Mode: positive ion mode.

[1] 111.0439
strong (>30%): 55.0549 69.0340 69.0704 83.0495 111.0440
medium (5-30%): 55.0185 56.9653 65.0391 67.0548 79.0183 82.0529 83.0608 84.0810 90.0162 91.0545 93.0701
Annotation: Mass differences fit CO to 83.0495, C2H2O to 69.0340, CO2 to 67.0548. Fragments with one fitting formula: 83.0495 C5H7O+, 79.0183 C5H3O+, 69.0340 C4H5O+, 67.0548 C5H7+, 65.0391 C5H5+, 55.0549 C4H7+, 55.0185 C3H3O+. No confident formula. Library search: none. Retention 1.5 min.

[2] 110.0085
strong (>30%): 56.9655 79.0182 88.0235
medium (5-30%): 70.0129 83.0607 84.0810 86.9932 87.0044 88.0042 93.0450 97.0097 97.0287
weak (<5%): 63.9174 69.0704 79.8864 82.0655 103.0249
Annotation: No confident formula. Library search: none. Retention 1.2 min.

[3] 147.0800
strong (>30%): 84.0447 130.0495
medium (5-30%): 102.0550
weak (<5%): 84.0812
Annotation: No confident formula. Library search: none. Retention 1.5 min.

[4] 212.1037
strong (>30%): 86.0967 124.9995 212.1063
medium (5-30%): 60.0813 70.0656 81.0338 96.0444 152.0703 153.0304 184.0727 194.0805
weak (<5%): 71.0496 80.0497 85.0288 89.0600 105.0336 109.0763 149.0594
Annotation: Mass differences fit C2H4 to 184.0727, C3H9N to 153.0304. Candidate ion formulas, none certain: C7H19NO4P+, score 0.62. If C7H19NO4P+: main product ions: 184.0727 C5H15NO4P+, 153.0304 C4H10O4P+, 124.9995 C2H6O4P+, 96.0444 C5H6NO+, 86.0967 C5H12N+, 81.0338 C5H5O+, 80.0497 C5H6N+, 70.0656 C4H8N+, 60.0813 C3H10N+. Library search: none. Retention 1.5 min.

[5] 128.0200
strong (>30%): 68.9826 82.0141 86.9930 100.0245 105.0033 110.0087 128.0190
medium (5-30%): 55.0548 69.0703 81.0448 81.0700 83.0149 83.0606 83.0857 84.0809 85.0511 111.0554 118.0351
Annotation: Probably not a sample metabolite as such: magnesium adduct ion, MgC3H6NO3+. Retention 1.3 min.

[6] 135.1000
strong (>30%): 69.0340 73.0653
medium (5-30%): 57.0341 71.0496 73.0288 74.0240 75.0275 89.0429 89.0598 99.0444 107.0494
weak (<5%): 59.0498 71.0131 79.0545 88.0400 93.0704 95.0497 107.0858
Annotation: Likely 2-(2-Ethoxyethoxy)ethanol, CCOCCOCCO (C6H14O3, [M+H]+). Retention 1.5 min.
Assigned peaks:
- 89.0598 = C4H9O2+ (C2H6O lost)
- 73.0653 = C4H9O+ from *CCOCC
- 73.0288 = C3H5O2+ (C3H10O lost)
- 71.0496 = C4H7O+ (C2H8O2 lost)
- 69.0340 = C4H5O+ (C2H10O2 lost)
- 57.0341 = C3H5O+ (C3H10O2 lost)
Chance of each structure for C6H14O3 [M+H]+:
- 0.75 2-(2-Ethoxyethoxy)ethanol, CCOCCOCCO
- 0.25 something else

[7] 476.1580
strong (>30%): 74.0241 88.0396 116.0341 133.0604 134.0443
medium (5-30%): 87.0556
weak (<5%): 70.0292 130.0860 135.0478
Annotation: Fragments with one fitting formula: 116.0341 C4H6NO3+, 88.0396 C3H6NO2+, 87.0556 C3H7N2O+, 74.0241 C2H4NO2+. Candidate ion formulas, none certain: C21H26N5O6S+, score 0.14; C29H22N3O4+, score 0.09. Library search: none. Retention 1.5 min.

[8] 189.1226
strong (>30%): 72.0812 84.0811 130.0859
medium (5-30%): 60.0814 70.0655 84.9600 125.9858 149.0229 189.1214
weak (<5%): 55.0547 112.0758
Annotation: C8H17N2O3+; most likely C8H16N2O3 as [M+H]+. No structure assigned. Retention 1.3 min.
Assigned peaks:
- 189.1214 = precursor
- 130.0859 = C6H12NO2+ (C2H5NO lost)
- 112.0758 = C6H10NO+ (C2H7NO2 lost)
- 84.0811 = C5H10N+ (C3H7NO3 lost)
- 72.0812 = C4H10N+ (C4H7NO3 lost)
- 70.0655 = C4H8N+ (C4H9NO3 lost)
- 60.0814 = C3H10N+ (C5H7NO3 lost)

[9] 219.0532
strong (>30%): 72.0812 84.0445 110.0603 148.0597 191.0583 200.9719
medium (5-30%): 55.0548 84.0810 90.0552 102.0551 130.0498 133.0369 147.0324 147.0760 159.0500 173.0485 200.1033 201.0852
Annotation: Mass differences fit CO to 191.0583. Fragments with one fitting formula: 130.0498 C5H8NO3+, 110.0603 C6H8NO+, 102.0551 C4H8NO2+, 90.0552 C3H8NO2+, 84.0810 C5H10N+, 84.0445 C4H6NO+, 72.0812 C4H10N+, 55.0548 C4H7+. Commonly read as 84.0810 (lysine or pipecolate immonium), 84.0445 (glutamate or glutamine fragment), though other structures fit. No confident formula. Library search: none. Retention 1.3 min.

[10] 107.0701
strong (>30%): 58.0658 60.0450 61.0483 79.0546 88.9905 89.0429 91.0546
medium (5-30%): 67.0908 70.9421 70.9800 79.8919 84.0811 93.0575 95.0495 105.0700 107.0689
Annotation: Fragments with one fitting formula: 84.0811 C5H10N+, 60.0450 C2H6NO+, 58.0658 C3H8N+. No confident formula. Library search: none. Retention 1.4 min.

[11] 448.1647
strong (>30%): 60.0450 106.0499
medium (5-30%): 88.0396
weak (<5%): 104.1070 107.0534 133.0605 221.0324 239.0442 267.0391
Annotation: Fragments with one fitting formula: 106.0499 C3H8NO3+, 88.0396 C3H6NO2+, 60.0450 C2H6NO+. No confident formula. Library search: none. Retention 1.4 min.

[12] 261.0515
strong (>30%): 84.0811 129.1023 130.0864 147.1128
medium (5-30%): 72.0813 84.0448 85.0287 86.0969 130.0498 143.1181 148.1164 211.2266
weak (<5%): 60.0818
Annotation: Fragments with one fitting formula: 85.0287 C4H5O2+. Candidate ion formulas, none certain: C9H13N2O5S+, score 0.11. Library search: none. Retention 1.3 min.

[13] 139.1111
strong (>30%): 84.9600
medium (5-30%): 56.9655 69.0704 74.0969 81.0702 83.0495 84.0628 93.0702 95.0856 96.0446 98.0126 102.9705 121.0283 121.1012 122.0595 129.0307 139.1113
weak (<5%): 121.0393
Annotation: Tentative composition C9H15O+. A better scan would help confirm this. Much of the strong signal is not assigned to this ion. Retention 1.4 min.

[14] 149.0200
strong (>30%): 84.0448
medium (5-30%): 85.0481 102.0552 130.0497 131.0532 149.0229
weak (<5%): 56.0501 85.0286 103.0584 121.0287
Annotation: Ion formula C6H6NaO3+; adduct and structure open. Another ion of the same compound would help confirm this. Much of the strong signal is not assigned to this ion. Retention 1.5 min.

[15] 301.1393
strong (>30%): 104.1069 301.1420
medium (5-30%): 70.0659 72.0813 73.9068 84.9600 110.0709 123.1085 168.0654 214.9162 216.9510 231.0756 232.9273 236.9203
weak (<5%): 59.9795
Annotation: Ion formula C16H22NaO4+; adduct and structure open. Another ion of the same compound would help confirm this. Much of the strong signal is not assigned to this ion. Retention 1.2 min.

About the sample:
Organisms in the study include: Bacteria, Fungi
MS platform: Q Exactive Plus
Preparation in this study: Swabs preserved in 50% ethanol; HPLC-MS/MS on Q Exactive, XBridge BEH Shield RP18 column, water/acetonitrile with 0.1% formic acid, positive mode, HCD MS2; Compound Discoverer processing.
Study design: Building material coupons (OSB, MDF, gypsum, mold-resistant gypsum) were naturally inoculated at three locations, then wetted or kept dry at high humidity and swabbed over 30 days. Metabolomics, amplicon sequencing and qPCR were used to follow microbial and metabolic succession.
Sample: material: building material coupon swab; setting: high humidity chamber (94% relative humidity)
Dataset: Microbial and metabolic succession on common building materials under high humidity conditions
